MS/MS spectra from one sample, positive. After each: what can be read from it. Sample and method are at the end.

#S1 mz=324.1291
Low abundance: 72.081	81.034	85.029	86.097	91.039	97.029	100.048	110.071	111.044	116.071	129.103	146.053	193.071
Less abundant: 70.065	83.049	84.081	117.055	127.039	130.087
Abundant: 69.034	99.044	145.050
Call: Ion formula probably C12H22NO9+. It comes off at 0.4 min.
Peaks: 69.034: C4H5O+; 81.034: C5H5O+; 83.049: C5H7O+; 85.029: C4H5O2+; 91.039: C3H7O3+; 97.029: C5H5O2+; 99.044: C5H7O2+; 111.044: C6H7O2+; 117.055: C5H9O3+; 127.039: C6H7O3+; 145.050: C6H9O4+; 193.071: C7H13O6+

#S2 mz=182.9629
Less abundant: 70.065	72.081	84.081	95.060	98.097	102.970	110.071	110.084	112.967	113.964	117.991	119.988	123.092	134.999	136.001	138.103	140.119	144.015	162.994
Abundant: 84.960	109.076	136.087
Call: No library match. No formula scored well. It comes off at 0.2 min.

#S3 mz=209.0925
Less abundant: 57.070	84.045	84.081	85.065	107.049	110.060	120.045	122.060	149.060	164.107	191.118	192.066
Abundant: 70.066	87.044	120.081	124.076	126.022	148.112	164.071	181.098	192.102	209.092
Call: Ion formula probably C10H13N2O3+. It comes off at 0.6 min.
Peaks: 57.070: C4H9+; 70.066: C4H8N+; 84.045: C4H6NO+; 84.081: C5H10N+; 85.065: C5H9O+; 87.044: C4H7O2+; 107.049: C7H7O+; 110.060: C6H8NO+ loss of C4H5NO2; 120.045: C7H6NO+ loss of C3H7NO2; 120.081: C8H10N+ loss of C2H3NO3; 122.060: C7H8NO+ loss of C3H5NO2; 124.076: C7H10NO+ loss of C3H3NO2; 149.060: C9H9O2+ loss of CH4N2O; 164.071: C9H10NO2+ loss of CH3NO; 181.098: C9H13N2O2+ loss of CO; 192.066: C10H10NO3+ loss of NH3; 209.092: precursor

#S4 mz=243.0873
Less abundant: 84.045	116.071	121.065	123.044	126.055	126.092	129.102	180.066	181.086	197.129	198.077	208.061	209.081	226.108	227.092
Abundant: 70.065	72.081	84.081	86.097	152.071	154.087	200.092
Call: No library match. No formula scored well. Low-mass fragments fit 152.071 C8H10NO2+, 126.055 C6H8NO2+, 123.044 C7H7O2+, 121.065 C8H9O+, 84.081 C5H10N+, 84.045 C4H6NO+, 72.081 C4H10N+, 70.065 C4H8N+. Often a marker: 84.081 (lysine or pipecolate immonium), 84.045 (glutamate or glutamine fragment), 70.065 (proline immonium); isomers are possible. It comes off at 0.9 min.

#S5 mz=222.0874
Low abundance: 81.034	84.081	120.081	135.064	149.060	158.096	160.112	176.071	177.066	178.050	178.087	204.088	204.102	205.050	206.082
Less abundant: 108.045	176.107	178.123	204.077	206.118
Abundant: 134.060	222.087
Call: Ion formula probably C10H12N3O3+. It comes off at 0.7 min.
Structure candidates for C10H11N3O3 [M+H]+, most likely first: phorbatopsin B, NC1=NC(=O)C(C(O)c2ccc(O)cc2)N1: 10%; other: 90%
Peaks: 81.034: C5H5O+; 108.045: C6H6NO+; 120.081: C8H10N+; 134.060: C8H8NO+ loss of C2H4N2O2; 149.060: C9H9O2+ loss of CH3N3O; 177.066: C9H9N2O2+ loss of CH3NO; 178.050: C9H8NO3+ loss of CH4N2; 204.077: C10H10N3O2+ loss of H2O; 222.087: precursor

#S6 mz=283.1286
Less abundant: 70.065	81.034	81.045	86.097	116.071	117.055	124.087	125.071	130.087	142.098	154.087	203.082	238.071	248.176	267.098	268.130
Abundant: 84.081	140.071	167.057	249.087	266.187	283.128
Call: Ion formula probably C13H19N2O5+. This scan alone may not settle the call. It comes off at 0.8 min.
Peaks: 70.065: C4H8N+; 81.034: C5H5O+; 81.045: C4H5N2+; 84.081: C5H10N+; 86.097: C5H12N+; 116.071: C5H10NO2+; 117.055: C5H9O3+; 125.071: C6H9N2O+; 130.087: C6H12NO2+; 140.071: C7H10NO2+; 154.087: C8H12NO2+; 203.082: C11H11N2O2+ loss of C2H8O3; 238.071: C11H12NO5+ loss of C2H7N; 249.087: C12H13N2O4+ loss of CH6O; 267.098: C12H15N2O5+ loss of CH4; 283.128: precursor

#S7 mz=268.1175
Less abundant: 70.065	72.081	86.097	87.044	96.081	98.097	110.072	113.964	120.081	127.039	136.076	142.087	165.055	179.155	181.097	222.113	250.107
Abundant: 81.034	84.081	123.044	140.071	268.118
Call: Ion formula probably C13H18NO5+. It comes off at 0.6 min.
Peaks: 70.065: C4H8N+; 72.081: C4H10N+; 81.034: C5H5O+; 84.081: C5H10N+; 86.097: C5H12N+; 87.044: C4H7O2+; 96.081: C6H10N+; 98.097: C6H12N+; 120.081: C8H10N+; 123.044: C7H7O2+; 127.039: C6H7O3+; 136.076: C8H10NO+; 140.071: C7H10NO2+; 142.087: C7H12NO2+; 165.055: C9H9O3+; 222.113: C12H16NO3+ loss of CH2O2; 250.107: C13H16NO4+ loss of H2O; 268.118: precursor

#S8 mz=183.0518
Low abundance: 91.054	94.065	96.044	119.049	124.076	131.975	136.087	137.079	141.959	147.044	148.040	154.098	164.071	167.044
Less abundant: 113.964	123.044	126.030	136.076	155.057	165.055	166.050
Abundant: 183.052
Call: Ion formula probably C6H7N4O3+. It comes off at 0.4 min.

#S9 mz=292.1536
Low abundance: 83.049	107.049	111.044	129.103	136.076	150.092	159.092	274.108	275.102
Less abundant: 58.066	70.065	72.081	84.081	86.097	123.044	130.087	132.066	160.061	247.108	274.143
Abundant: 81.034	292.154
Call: Ion formula probably C16H22NO4+. It comes off at 0.6 min.
Peaks: 58.066: C3H8N+; 70.065: C4H8N+; 72.081: C4H10N+; 81.034: C5H5O+; 83.049: C5H7O+; 84.081: C5H10N+; 86.097: C5H12N+; 107.049: C7H7O+; 111.044: C6H7O2+; 123.044: C7H7O2+; 130.087: C6H12NO2+; 132.066: C5H10NO3+; 136.076: C8H10NO+; 150.092: C9H12NO+; 160.061: C6H10NO4+; 274.143: C16H20NO3+ loss of H2O; 292.154: precursor

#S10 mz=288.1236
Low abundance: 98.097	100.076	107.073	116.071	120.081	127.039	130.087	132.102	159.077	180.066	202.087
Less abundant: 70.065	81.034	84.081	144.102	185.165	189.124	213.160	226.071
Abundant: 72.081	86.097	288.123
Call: Ion formula probably C16H18NO4+. It comes off at 0.6 min.
Peaks: 70.065: C4H8N+; 72.081: C4H10N+; 81.034: C5H5O+; 84.081: C5H10N+; 86.097: C5H12N+; 98.097: C6H12N+; 100.076: C5H10NO+; 116.071: C5H10NO2+; 120.081: C8H10N+; 127.039: C6H7O3+; 130.087: C6H12NO2+; 180.066: C9H10NO3+; 202.087: C12H12NO2+ loss of C4H6O2; 288.123: precursor

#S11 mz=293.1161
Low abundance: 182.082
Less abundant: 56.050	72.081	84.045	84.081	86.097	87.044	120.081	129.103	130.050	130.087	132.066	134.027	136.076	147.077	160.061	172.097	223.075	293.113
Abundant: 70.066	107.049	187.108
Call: Likely formula C11H20N2O5S ([M+H]+, ion C11H21N2O5S+). This scan alone may not settle the call. It comes off at 0.5 min.
Structure candidates for C11H20N2O5S [M+H]+, most likely first: CCCC(=O)NC(CCSCC(N)C(=O)O)C(=O)O (in silico): 16%; other: 84%
Peaks: 56.050: C3H6N+; 70.066: C4H8N+; 72.081: C4H10N+; 84.045: C4H6NO+; 84.081: C5H10N+; 86.097: C5H12N+; 87.044: C4H7O2+; 107.049: C7H7O+; 120.081: C8H10N+; 129.103: C6H13N2O+; 130.050: C5H8NO3+; 130.087: C6H12NO2+; 132.066: C5H10NO3+; 134.027: C4H8NO2S+; 136.076: C8H10NO+; 147.077: C5H11N2O3+; 160.061: C6H10NO4+; 172.097: C8H14NO3+; 182.082: C9H12NO3+; 187.108: C8H15N2O3+; 223.075: C7H15N2O4S+ loss of C4H6O

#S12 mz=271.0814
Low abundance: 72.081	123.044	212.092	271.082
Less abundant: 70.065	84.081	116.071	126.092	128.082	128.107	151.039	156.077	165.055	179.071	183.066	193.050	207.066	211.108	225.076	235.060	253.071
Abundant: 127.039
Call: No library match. No formula scored well. Losses from the precursor: H2O to 253.071, 2 H2O to 235.060, CH2O2 to 225.076, CH2O2 + H2O to 207.066. Low-mass fragments fit 156.077 C6H10N3O2+, 128.082 C5H10N3O+, 127.039 C6H7O3+, 123.044 C7H7O2+, 116.071 C5H10NO2+, 84.081 C5H10N+, 70.065 C4H8N+. Often a marker: 84.081 (lysine or pipecolate immonium), 70.065 (proline immonium); isomers are possible. It comes off at 0.6 min.

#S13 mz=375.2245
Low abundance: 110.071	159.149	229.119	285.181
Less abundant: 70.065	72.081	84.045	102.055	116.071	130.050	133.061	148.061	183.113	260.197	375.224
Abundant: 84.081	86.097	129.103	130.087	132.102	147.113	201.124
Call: Likely formula C16H30N4O6 ([M+H]+, ion C16H31N4O6+). Class: Polypeptides. It comes off at 0.3 min.
Structure candidates for C16H30N4O6 [M+H]+, most likely first: aspartylleucyllysine, CC(C)CC(NC(=O)C(N)CC(=O)O)C(=O)NC(CCCCN)C(=O)O: 27%; aspartylisoleucyllysine, CCC(C)C(NC(=O)C(N)CC(=O)O)C(=O)NC(CCCCN)C(=O)O: 6%; leucylaspartyllysine, CC(C)CC(N)C(=O)NC(CC(=O)O)C(=O)NC(CCCCN)C(=O)O: 4%; other: 63%
Peaks: 70.065: C4H8N+; 72.081: C4H10N+; 84.045: C4H6NO+; 84.081: C5H10N+; 86.097: C5H12N+; 102.055: C4H8NO2+; 110.071: C5H8N3+; 116.071: C5H10NO2+; 129.103: C6H13N2O+; 130.050: C5H8NO3+; 130.087: C6H12NO2+; 132.102: C6H14NO2+; 133.061: C4H9N2O3+; 147.113: C6H15N2O2+; 148.061: C5H10NO4+; 159.149: C8H19N2O+; 183.113: C9H15N2O2+; 201.124: C9H17N2O3+; 229.119: C10H17N2O4+; 260.197: C12H26N3O3+; 285.181: C14H25N2O4+ loss of C2H6N2O2; 375.224: precursor

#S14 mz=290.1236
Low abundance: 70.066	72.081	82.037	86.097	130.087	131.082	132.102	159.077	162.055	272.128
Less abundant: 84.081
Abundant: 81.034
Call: Likely formula C12H16O7 ([M+NH4]+, ion C12H20NO7+). It comes off at 0.8 min.
Peaks: 81.034: C5H5O+; 162.055: C9H8NO2+

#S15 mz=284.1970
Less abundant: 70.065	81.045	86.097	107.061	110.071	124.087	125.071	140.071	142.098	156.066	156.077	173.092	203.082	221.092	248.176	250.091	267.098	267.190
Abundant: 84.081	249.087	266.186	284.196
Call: Likely formula C14H25N3O3 ([M+H]+, ion C14H26N3O3+). This scan alone may not settle the call. It comes off at 0.8 min.
Peaks: 70.065: C4H8N+; 81.045: C4H5N2+; 84.081: C5H10N+; 86.097: C5H12N+; 107.061: C6H7N2+; 110.071: C5H8N3+; 124.087: C6H10N3+; 125.071: C6H9N2O+; 140.071: C7H10NO2+; 142.098: C6H12N3O+; 156.066: C7H10NO3+; 156.077: C6H10N3O2+; 173.092: C7H13N2O3+; 248.176: C14H22N3O+ loss of 2 H2O; 266.186: C14H24N3O2+ loss of H2O; 284.196: precursor

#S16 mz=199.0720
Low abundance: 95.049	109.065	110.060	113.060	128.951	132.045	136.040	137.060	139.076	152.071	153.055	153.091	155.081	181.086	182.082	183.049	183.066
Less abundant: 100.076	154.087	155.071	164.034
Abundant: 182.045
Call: Ion formula probably C8H11N2O4+. It comes off at 0.8 min.
Peaks: 95.049: C6H7O+; 100.076: C5H10NO+ loss of C3HNO3; 109.065: C7H9O+ loss of CH2N2O3; 110.060: C6H8NO+ loss of C2H3NO3; 113.060: C6H9O2+ loss of C2H2N2O2; 136.040: C7H6NO2+ loss of CH5NO2; 155.081: C7H11N2O2+ loss of CO2; 164.034: C8H6NO3+ loss of H2O + NH3; 182.045: C8H8NO4+ loss of NH3

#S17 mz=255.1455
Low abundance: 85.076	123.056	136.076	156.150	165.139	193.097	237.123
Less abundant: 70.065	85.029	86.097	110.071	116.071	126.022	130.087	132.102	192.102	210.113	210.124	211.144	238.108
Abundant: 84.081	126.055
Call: The ion is C11H19N4O3+. This scan alone may not settle the call. It comes off at 0.3 min.
Peaks: 70.065: C4H8N+; 84.081: C5H10N+; 85.029: C4H5O2+; 85.076: C4H9N2+; 86.097: C5H12N+; 110.071: C5H8N3+; 116.071: C5H10NO2+; 123.056: C6H7N2O+; 126.055: C6H8NO2+; 130.087: C6H12NO2+; 132.102: C6H14NO2+; 136.076: C8H10NO+; 156.150: C8H18N3+ loss of C3HNO3; 165.139: C10H17N2+ loss of CH2N2O3; 193.097: C10H13N2O2+ loss of CH6N2O; 210.124: C10H16N3O2+ loss of CH3NO

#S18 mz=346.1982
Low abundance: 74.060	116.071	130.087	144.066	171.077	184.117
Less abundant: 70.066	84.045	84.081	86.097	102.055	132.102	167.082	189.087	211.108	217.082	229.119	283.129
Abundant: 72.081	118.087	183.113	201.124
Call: [M+H]+ of C15H27N3O6; a weak lead is Glu-Val-Val, CC(C)C(NC(=O)C(NC(=O)C(N)CCC(=O)O)C(C)C)C(=O)O or something close to it. Class: Polypeptides. It comes off at 0.8 min.
Structure candidates for C15H27N3O6 [M+H]+, most likely first: Glu-Val-Val, CC(C)C(NC(=O)C(NC(=O)C(N)CCC(=O)O)C(C)C)C(=O)O: 60%; other: 40%
Peaks: 70.066: C4H8N+; 72.081: C4H10N+; 74.060: C3H8NO+; 84.045: C4H6NO+; 84.081: C5H10N+; 86.097: C5H12N+; 102.055: C4H8NO2+; 116.071: C5H10NO2+; 118.087: C5H12NO2+; 130.087: C6H12NO2+; 132.102: C6H14NO2+; 144.066: C6H10NO3+; 167.082: C8H11N2O2+; 171.077: C7H11N2O3+; 183.113: C9H15N2O2+; 189.087: C7H13N2O4+; 201.124: C9H17N2O3+; 211.108: C10H15N2O3+; 217.082: C8H13N2O5+; 229.119: C10H17N2O4+; 283.129: C13H19N2O5+ loss of C2H9NO

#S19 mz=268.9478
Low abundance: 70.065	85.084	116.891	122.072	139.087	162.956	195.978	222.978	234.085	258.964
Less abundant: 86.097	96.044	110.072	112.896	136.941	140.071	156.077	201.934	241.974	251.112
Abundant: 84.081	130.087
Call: Likely inorganic or metal-containing ion. This scan alone may not settle the call. It comes off at 0.2 min.

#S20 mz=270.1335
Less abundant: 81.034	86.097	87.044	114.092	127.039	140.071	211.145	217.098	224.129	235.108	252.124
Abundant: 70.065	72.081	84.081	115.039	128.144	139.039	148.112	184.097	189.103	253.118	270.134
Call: Ion formula probably C13H20NO5+. It comes off at 0.8 min.
Peaks: 70.065: C4H8N+; 72.081: C4H10N+; 81.034: C5H5O+; 84.081: C5H10N+; 86.097: C5H12N+; 87.044: C4H7O2+; 114.092: C6H12NO+; 115.039: C5H7O3+; 127.039: C6H7O3+; 139.039: C7H7O3+; 140.071: C7H10NO2+; 148.112: C10H14N+; 184.097: C9H14NO3+ loss of C4H6O2; 224.129: C12H18NO3+ loss of CH2O2; 252.124: C13H18NO4+ loss of H2O; 270.134: precursor

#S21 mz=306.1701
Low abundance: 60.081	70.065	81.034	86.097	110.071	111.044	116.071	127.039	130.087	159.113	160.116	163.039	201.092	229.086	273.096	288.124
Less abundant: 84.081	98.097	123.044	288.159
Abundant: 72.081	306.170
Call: Ion formula probably C17H24NO4+. This scan alone may not settle the call. It comes off at 0.8 min.
Peaks: 60.081: C3H10N+; 70.065: C4H8N+; 72.081: C4H10N+; 81.034: C5H5O+; 84.081: C5H10N+; 86.097: C5H12N+; 98.097: C6H12N+; 111.044: C6H7O2+; 116.071: C5H10NO2+; 123.044: C7H7O2+; 127.039: C6H7O3+; 130.087: C6H12NO2+; 163.039: C9H7O3+; 201.092: C13H13O2+; 229.086: C14H13O3+ loss of C3H11NO; 288.159: C17H22NO3+ loss of H2O; 306.170: precursor

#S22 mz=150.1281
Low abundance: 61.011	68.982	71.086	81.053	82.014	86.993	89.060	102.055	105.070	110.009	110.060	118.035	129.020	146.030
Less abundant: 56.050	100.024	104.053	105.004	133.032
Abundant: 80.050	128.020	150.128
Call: Ion formula probably C10H16N+. The call may need more than this one scan. It comes off at 0.8 min.

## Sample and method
Source: Homo sapiens
Mass spectrometer: Q Exactive
Preparation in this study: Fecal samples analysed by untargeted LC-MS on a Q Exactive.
Clinical group: inflammatory bowel disease
Material: feces
Dataset: IBD Stool Samples Metabolomics
MassIVE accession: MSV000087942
